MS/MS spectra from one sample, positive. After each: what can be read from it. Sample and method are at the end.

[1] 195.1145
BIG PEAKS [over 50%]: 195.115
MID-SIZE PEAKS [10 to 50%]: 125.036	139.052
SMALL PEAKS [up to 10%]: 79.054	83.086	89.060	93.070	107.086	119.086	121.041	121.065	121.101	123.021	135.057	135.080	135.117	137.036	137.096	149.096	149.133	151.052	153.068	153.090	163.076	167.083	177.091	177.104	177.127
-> [M+H]+ of C8H19O3P; a weak lead is Octylphosphonic acid, CCCCCCCCP(=O)(O)O or something close to it. Class: Organic phosphonic acids and derivatives. Retention 6.8 min.
Peak formulas, by exact mass: 195.115: precursor; 167.083: C6H16O3P+ (C2H4 lost); 153.068: C5H14O3P+ (C3H6 lost); 151.052: C5H12O3P+ (C3H8 lost); 139.052: C4H12O3P+ (C4H8 lost); 137.036: C4H10O3P+ (C4H10 lost); 125.036: C3H10O3P+ (C5H10 lost); 123.021: C3H8O3P+ (C5H12 lost); 107.086: C8H11+ (H9O3P lost); 93.070: C7H9+ (CH11O3P lost); 83.086: C6H11+ (C2H9O3P lost); 79.054: C6H7+ (C2H13O3P lost)
Chance of each structure for C8H19O3P [M+H]+: Octylphosphonic acid, CCCCCCCCP(=O)(O)O, p=41%; something else, p=59%

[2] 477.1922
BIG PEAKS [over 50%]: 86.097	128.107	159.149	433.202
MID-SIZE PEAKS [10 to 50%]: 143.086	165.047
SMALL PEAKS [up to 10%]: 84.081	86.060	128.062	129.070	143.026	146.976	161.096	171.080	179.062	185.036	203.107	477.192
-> Precursor loses CO2 to 433.202. Small ions: 159.149 C8H19N2O+, 143.086 C11H11+, 129.070 C10H9+, 128.107 C7H14NO+, 86.097 C5H12N+, 86.060 C4H8NO+. Tentative formulas, best first: C22H35Cl2N2O5+ 0.14. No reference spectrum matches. Retention 6.8 min.

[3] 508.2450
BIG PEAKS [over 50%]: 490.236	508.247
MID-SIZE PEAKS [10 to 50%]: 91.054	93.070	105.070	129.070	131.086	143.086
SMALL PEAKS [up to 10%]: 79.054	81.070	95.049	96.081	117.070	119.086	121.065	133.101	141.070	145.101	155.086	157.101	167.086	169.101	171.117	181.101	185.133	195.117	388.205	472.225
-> Small ions: 171.117 C13H15+, 169.101 C13H13+, 157.101 C12H13+, 145.101 C11H13+, 143.086 C11H11+, 131.086 C10H11+, 129.070 C10H9+, 119.086 C9H11+, 117.070 C9H9+, 105.070 C8H9+, 95.049 C6H7O+, 93.070 C7H9+, 91.054 C7H7+, 79.054 C6H7+. Tentative formulas, best first: C26H39NO7P+ 0.35. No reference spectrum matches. Retention 6.8 min.

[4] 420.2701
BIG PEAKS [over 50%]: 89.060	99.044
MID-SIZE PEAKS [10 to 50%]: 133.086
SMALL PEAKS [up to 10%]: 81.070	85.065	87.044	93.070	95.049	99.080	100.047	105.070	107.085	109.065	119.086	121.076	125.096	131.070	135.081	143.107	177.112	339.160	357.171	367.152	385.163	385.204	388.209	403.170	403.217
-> Small ions: 99.080 C6H11O+, 99.044 C5H7O2+, 89.060 C4H9O2+, 87.044 C4H7O2+, 81.070 C6H9+. Formula: undetermined. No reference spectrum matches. Retention 6.9 min.

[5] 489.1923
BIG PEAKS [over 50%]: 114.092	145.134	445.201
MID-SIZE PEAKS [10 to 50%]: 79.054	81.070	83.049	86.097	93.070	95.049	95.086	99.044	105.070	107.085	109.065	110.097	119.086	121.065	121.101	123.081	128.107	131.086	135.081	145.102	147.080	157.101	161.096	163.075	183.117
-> Small ions: 161.096 C11H13O+, 157.101 C12H13+, 147.080 C10H11O+, 145.134 C7H17N2O+, 135.081 C9H11O+, 131.086 C10H11+, 128.107 C7H14NO+, 123.081 C8H11O+, 121.065 C8H9O+, 119.086 C9H11+, 114.092 C6H12NO+, 110.097 C7H12N+, 109.065 C7H9O+, 107.085 C8H11+, 105.070 C8H9+, 99.044 C5H7O2+, 95.086 C7H11+, 95.049 C6H7O+, 93.070 C7H9+, 86.097 C5H12N+, 83.049 C5H7O+, 81.070 C6H9+, 79.054 C6H7+. Formula: undetermined. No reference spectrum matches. Retention 6.8 min.

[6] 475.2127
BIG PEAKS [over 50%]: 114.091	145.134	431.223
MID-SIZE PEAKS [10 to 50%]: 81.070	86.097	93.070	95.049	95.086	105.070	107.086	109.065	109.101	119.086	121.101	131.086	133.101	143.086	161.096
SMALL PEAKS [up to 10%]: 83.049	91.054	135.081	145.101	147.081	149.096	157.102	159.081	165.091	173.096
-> Precursor loses CO2 to 431.223. Small ions: 165.091 C10H13O2+, 157.102 C12H13+, 149.096 C10H13O+, 145.134 C7H17N2O+, 145.101 C11H13+, 143.086 C11H11+, 135.081 C9H11O+, 131.086 C10H11+, 119.086 C9H11+, 114.091 C6H12NO+, 109.101 C8H13+, 109.065 C7H9O+, 107.086 C8H11+, 105.070 C8H9+, 95.086 C7H11+, 95.049 C6H7O+, 93.070 C7H9+, 91.054 C7H7+, 86.097 C5H12N+, 83.049 C5H7O+, 81.070 C6H9+. Tentative formulas, best first: C17H35N2O13+ 0.16; C30H27N4O2+ 0.11. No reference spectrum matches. Retention 6.9 min.

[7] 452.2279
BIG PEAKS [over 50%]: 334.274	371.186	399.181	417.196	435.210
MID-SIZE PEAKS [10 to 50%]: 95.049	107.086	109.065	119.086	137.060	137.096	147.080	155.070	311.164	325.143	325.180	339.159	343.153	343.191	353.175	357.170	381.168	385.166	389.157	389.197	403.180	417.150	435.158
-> Likely formula C23H30O8 ([M+NH4]+, ion C23H34NO8+). Retention 6.6 min.
Peak formulas, by exact mass: 399.181: C23H27O6+ (2 H2O + NH3 lost); 389.197: C22H29O6+ (CH5NO2 lost); 385.166: C22H25O6+ (CH9NO2 lost); 371.186: C22H27O5+ (CH7NO3 lost); 357.170: C21H25O5+ (C2H9NO3 lost); 353.175: C22H25O4+ (CH9NO4 lost); 343.191: C21H27O4+ (C2H7NO4 lost); 343.153: C20H23O5+ (C3H11NO3 lost); 339.159: C21H23O4+ (C2H11NO4 lost); 325.180: C21H25O3+ (C2H9NO5 lost); 325.143: C20H21O4+ (C3H13NO4 lost); 311.164: C20H23O3+ (C3H11NO5 lost); 155.070: C8H11O3+; 147.080: C10H11O+; 137.096: C9H13O+; 137.060: C8H9O2+; 119.086: C9H11+; 109.065: C7H9O+; 107.086: C8H11+; 95.049: C6H7O+

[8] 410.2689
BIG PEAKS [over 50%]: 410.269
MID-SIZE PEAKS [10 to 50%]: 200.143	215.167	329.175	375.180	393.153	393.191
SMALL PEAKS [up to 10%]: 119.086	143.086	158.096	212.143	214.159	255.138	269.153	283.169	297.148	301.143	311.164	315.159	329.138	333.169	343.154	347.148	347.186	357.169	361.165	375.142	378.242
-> [M+H]+ of C26H35NO3; a weak lead is COC(=O)C=C1CCC2C3CC=C4C=C(N5CCCC5)CCC4(C)C3C(=O)CC12C or something close to it. Retention 6.9 min.

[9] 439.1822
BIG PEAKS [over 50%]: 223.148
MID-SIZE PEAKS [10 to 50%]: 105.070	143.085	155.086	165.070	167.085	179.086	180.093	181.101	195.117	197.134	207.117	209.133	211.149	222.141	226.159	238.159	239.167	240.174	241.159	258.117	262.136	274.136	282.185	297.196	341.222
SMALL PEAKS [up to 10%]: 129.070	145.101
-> Probably not a sample metabolite as such: calcium adduct ion, CaC13H34N3O9Na+. Retention 6.9 min.

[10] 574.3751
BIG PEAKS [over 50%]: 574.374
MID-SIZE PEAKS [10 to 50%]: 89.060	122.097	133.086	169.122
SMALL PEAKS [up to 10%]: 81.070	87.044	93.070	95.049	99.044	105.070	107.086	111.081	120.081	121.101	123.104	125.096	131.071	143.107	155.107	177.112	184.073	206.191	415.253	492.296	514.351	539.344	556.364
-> Tentative composition C33H52NO7+. This scan alone may not settle the call. Retention 6.8 min.
Peak formulas, by exact mass: 574.374: precursor; 556.364: C33H50NO6+ (H2O lost); 169.122: C10H17O2+; 143.107: C8H15O2+; 122.097: C8H12N+; 99.044: C5H7O2+; 87.044: C4H7O2+

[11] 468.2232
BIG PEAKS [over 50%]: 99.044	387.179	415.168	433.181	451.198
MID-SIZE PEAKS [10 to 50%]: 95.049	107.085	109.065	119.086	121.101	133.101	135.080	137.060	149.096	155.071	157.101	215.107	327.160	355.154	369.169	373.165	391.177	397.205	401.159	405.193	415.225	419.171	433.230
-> Likely formula C23H30O9 ([M+NH4]+, ion C23H34NO9+). Retention 6.7 min.
Peak formulas, by exact mass: 419.171: C22H27O8+ (CH7NO lost); 401.159: C22H25O7+ (CH9NO2 lost); 373.165: C21H25O6+ (C2H9NO3 lost); 369.169: C22H25O5+ (CH9NO4 lost); 355.154: C21H23O5+ (C2H11NO4 lost); 327.160: C20H23O4+ (C3H11NO5 lost); 215.107: C14H15O2+; 157.101: C12H13+; 155.071: C8H11O3+; 149.096: C10H13O+; 137.060: C8H9O2+; 135.080: C9H11O+; 119.086: C9H11+; 109.065: C7H9O+; 107.085: C8H11+; 99.044: C5H7O2+; 95.049: C6H7O+

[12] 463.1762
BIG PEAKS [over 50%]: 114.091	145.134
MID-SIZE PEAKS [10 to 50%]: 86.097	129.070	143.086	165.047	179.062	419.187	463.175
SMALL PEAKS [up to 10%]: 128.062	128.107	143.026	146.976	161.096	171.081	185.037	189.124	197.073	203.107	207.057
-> Precursor loses CO2 to 419.187. Small ions: 145.134 C7H17N2O+, 143.086 C11H11+, 129.070 C10H9+, 128.107 C7H14NO+, 114.091 C6H12NO+, 86.097 C5H12N+. Formula: undetermined. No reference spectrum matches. Retention 6.6 min.

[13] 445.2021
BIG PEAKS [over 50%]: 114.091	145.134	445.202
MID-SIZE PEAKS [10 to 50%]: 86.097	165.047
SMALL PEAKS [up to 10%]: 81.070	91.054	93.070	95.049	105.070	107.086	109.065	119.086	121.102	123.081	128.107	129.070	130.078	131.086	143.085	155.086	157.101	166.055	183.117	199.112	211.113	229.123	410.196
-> Small ions: 145.134 C7H17N2O+, 131.086 C10H11+, 128.107 C7H14NO+, 114.091 C6H12NO+, 86.097 C5H12N+. Tentative formulas, best first: C22H35Cl2N2O3+ 0.17. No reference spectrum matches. Retention 6.9 min.

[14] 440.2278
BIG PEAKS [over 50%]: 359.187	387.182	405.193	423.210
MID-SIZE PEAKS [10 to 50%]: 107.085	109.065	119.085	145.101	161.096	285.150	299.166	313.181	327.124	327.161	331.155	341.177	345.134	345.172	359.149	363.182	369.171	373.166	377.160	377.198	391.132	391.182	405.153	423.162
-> Likely formula C22H30O8 ([M+NH4]+, ion C22H34NO8+). Retention 6.7 min.

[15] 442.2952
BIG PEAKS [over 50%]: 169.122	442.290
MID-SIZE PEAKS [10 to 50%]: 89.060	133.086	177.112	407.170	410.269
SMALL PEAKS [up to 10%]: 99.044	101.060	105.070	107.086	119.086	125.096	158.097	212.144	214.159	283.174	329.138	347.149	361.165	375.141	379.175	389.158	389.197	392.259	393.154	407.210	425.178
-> Precursor loses CH4O to 410.269. Small ions: 169.122 C10H17O2+, 158.097 C11H12N+, 125.096 C8H13O+, 119.086 C9H11+, 107.086 C8H11+, 105.070 C8H9+, 101.060 C5H9O2+, 99.044 C5H7O2+, 89.060 C4H9O2+. Formula: undetermined. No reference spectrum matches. Retention 6.5 min.

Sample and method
Source given for the study: Ocean Environmental Samples
Instrument: Q Exactive
Run details: method: Q Exactive
Title: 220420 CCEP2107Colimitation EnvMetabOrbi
